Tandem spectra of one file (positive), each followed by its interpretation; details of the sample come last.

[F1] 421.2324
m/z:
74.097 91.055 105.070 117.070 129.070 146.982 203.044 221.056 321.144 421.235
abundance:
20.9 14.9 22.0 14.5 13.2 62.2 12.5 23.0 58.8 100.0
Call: [M+Na]+ of C18H39O7P, probably Tri(butoxyethyl)phosphate, CCCCOCCOP(=O)(OCCOCCCC)OCCOCCCC. Likely class: Organic phosphoric acids and derivatives. (p = 0.77). tR 10.1 min.
Peak formulas, by exact mass: 421.235: C18H39NaO7P+ precursor; 221.056: C6H15NaO5P+; 146.982: C2H5NaO4P+; 129.070: C10H9+; 117.070: C9H9+; 105.070: C8H9+; 91.055: C7H7+
Ranked candidates for C18H39O7P [M+Na]+: 77% Tri(butoxyethyl)phosphate, CCCCOCCOP(=O)(OCCOCCCC)OCCOCCCC; 5% tris[2-(2-methylpropoxy)ethyl] phosphate, CC(C)COCCOP(=O)(OCCOCC(C)C)OCCOCC(C)C; 18% none of these

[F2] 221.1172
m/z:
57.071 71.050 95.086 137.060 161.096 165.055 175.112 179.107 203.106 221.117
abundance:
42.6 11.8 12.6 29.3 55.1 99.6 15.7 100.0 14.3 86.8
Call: C13H17O3+; most likely C13H16O3 as [M+H]+. No structure assigned. (p = 0.78). tR 10.1 min.
Peak formulas, by exact mass: 221.117: C13H17O3+ precursor; 203.106: C13H15O2+ (loss of H2O); 179.107: C11H15O2+ (loss of C2H2O); 175.112: C12H15O+ (loss of CH2O2); 165.055: C9H9O3+ (loss of C4H8); 161.096: C11H13O+ (loss of C2H4O2); 137.060: C8H9O2+ (loss of C5H8O); 95.086: C7H11+; 71.050: C4H7O+; 57.071: C4H9+
Ranked candidates for C13H16O3 [M+H]+: 29% CC(=O)C=CC12OC1(C)C=CC(=O)C2(C)C; 5% 7-tert-butyl-1-oxaspiro[4.5]deca-6,9-diene-2,8-dione, CC(C)(C)C1=CC2(C=CC1=O)CCC(=O)O2; 66% none of these

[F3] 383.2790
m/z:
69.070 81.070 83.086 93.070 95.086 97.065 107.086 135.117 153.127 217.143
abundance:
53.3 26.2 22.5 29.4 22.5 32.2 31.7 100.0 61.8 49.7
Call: C22H39O5+; most likely C22H38O5 as [M+H]+. No structure assigned. (p = 0.83). tR 10.0 min.
Peak formulas, by exact mass: 217.143: C11H21O4+; 153.127: C10H17O+; 135.117: C10H15+; 107.086: C8H11+; 97.065: C6H9O+; 95.086: C7H11+; 93.070: C7H9+; 83.086: C6H11+; 81.070: C6H9+; 69.070: C5H9+
Ranked candidates for C22H38O5 [M+H]+: 9% C=CCCCCCCCCC(=O)OC(=O)CCCCCCCCCC(=O)O (in silico); 3% 10-(3-formyloxy-3-oxopropyl)octadec-8-enoic acid, CCCCCCCCC(C=CCCCCCCC(=O)O)CCC(=O)OC=O; 88% none of these

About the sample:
Acquired on: Q Exactive HF
Preparation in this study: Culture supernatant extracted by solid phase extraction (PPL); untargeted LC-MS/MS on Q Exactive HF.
Extract: solid phase extraction (PPL)
Run type: medium control
Dataset: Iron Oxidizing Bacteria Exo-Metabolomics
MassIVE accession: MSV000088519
